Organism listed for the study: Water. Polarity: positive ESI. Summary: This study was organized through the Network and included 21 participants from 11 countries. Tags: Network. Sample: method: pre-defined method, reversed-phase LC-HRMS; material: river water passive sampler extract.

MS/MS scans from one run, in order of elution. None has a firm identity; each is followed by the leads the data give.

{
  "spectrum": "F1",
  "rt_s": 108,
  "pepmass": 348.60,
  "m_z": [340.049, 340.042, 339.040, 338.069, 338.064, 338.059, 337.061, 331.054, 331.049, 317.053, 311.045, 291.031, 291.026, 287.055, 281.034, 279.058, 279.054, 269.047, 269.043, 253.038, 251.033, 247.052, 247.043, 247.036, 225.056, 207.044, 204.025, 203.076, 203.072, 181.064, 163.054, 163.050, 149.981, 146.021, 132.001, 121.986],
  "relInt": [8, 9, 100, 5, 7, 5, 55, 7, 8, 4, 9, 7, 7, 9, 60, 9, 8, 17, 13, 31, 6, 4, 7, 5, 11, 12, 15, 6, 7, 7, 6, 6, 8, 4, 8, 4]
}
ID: Likely inorganic or metal-containing ion. A better scan would help confirm this. Estimated probability 0.78.

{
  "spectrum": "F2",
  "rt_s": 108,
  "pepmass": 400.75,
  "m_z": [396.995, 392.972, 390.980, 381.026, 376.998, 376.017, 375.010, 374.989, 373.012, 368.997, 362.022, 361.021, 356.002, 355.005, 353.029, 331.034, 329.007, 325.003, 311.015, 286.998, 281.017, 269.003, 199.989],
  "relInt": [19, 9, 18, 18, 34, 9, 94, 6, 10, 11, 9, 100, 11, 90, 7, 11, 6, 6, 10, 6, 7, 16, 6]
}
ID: Likely inorganic or metal-containing ion. A better scan would help confirm this. Estimated probability 0.78.

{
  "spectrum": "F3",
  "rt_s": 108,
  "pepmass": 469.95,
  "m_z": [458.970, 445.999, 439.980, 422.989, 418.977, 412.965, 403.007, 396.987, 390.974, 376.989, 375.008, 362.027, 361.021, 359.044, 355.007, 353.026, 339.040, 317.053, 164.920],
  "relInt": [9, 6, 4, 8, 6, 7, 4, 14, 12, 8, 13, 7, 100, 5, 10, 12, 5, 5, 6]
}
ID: Likely inorganic or metal-containing ion. A better scan would help confirm this. Estimated probability 0.78.

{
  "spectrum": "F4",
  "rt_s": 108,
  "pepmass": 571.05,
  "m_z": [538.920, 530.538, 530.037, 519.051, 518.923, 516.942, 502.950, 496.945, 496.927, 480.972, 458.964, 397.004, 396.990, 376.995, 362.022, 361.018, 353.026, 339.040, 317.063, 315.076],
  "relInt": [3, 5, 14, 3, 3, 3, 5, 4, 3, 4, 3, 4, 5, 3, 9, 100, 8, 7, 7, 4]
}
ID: Likely inorganic or metal-containing ion. A better scan would help confirm this. Estimated probability 0.78.

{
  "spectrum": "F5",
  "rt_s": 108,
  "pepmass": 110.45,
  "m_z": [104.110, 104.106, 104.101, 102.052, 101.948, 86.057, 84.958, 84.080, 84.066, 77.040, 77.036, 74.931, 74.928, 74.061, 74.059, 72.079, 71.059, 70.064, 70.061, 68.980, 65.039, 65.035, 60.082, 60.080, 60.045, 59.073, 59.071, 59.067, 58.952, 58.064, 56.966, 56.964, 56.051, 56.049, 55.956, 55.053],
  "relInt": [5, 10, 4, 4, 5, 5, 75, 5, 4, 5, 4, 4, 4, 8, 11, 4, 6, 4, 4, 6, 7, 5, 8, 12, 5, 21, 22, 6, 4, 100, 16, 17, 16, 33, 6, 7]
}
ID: Likely inorganic or metal-containing ion. A better scan would help confirm this. Estimated probability 0.78.

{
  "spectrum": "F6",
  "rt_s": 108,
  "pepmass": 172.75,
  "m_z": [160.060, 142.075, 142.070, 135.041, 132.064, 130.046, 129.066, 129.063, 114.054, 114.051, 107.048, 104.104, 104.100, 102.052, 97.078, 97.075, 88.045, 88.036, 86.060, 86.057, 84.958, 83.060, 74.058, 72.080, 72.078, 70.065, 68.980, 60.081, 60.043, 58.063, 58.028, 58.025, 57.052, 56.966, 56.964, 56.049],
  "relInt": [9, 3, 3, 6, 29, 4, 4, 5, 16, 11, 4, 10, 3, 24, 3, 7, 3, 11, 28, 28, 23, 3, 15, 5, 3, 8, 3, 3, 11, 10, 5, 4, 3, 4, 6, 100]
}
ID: Likely inorganic or metal-containing ion. A better scan would help confirm this. Estimated probability 0.78.

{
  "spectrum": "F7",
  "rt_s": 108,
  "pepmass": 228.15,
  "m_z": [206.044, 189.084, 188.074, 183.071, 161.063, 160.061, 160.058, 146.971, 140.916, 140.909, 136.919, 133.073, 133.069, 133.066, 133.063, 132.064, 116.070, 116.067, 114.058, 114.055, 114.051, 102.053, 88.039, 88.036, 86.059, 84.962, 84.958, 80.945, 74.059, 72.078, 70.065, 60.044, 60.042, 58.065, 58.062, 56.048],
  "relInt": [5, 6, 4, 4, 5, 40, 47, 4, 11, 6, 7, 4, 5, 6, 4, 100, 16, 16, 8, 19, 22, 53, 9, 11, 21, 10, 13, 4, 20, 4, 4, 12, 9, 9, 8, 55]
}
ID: By mass alone: 58.065 C3H8N+.

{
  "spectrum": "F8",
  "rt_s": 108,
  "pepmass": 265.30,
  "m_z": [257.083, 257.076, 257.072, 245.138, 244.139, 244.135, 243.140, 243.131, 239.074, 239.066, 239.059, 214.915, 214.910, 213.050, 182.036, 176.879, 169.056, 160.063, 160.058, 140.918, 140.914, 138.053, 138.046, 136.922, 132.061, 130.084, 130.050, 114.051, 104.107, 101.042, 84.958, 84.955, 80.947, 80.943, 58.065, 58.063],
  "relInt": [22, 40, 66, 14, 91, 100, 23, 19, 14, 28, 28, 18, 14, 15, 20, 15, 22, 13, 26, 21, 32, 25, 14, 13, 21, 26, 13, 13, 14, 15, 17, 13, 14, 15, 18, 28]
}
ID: Likely inorganic or metal-containing ion. A better scan would help confirm this. Estimated probability 0.78.
